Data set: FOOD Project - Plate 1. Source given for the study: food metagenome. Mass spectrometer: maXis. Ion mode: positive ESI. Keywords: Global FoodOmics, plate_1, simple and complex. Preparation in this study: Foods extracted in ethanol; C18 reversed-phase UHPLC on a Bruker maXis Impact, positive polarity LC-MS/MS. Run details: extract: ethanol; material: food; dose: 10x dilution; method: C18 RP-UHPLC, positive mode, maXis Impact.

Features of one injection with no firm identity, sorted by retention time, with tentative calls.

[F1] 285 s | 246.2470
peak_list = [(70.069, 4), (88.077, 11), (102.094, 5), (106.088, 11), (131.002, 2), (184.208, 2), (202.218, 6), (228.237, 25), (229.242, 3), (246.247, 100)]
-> Neutral losses: H2O to 228.237.

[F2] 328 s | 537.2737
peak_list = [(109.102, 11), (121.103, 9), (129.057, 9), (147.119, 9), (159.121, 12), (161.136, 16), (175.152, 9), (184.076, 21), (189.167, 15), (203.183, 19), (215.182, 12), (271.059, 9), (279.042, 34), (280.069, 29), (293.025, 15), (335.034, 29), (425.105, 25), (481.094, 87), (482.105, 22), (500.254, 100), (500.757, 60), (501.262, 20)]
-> Small ions: 109.102 C8H13+.

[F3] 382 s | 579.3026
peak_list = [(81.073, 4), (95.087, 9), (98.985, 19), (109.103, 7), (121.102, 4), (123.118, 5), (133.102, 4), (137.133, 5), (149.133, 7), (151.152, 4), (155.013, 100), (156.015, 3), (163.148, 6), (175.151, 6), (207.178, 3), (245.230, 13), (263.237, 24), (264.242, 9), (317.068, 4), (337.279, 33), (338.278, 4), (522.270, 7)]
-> Small ions: 163.148 C12H19+, 149.133 C11H17+, 123.118 C9H15+.

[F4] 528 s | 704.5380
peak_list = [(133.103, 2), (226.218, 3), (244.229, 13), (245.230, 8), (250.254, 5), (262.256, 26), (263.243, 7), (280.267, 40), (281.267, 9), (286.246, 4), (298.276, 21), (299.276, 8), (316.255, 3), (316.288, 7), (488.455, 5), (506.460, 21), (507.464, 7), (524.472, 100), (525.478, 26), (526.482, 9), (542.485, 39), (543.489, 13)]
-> Neutral losses: C6H10O5 to 542.485, C6H12O6 to 524.472.

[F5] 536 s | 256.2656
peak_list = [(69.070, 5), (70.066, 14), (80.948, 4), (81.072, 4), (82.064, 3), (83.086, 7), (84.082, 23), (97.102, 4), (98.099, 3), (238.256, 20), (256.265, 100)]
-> Best ion formula, uncertain: C16H34NO+. A better scan would help confirm this.

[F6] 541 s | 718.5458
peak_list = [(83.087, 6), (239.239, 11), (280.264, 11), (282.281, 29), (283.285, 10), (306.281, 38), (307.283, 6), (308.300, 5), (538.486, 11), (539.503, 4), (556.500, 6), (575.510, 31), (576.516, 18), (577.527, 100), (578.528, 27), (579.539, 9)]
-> Composition C39H76NO10+; not identified further. A better scan would help confirm this.

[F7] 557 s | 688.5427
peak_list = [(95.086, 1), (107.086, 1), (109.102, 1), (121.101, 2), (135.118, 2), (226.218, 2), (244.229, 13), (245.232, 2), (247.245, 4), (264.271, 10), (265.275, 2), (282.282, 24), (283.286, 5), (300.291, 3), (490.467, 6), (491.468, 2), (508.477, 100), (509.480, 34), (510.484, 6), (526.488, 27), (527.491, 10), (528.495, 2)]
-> Neutral losses: C6H10O5 to 526.488, C6H12O6 to 508.477.

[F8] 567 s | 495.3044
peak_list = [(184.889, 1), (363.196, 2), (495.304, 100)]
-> Best ion formula, uncertain: C33H39N2O2+. A better scan would help confirm this.

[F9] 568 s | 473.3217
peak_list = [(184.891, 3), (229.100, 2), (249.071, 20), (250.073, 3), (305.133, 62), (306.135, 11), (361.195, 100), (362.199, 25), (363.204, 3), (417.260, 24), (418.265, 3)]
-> C29H46O3P+; most likely C29H45O3P as [M+H]+. No structure assigned.

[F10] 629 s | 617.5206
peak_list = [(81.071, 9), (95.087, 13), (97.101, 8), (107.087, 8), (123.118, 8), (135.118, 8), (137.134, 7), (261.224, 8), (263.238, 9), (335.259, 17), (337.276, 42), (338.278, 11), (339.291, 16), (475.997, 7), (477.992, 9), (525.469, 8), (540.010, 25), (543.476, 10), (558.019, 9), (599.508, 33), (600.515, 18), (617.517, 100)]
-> Neutral losses: H2O to 599.508. Small ions: 137.134 C10H17+, 123.118 C9H15+, 107.087 C8H11+, 97.101 C7H13+.
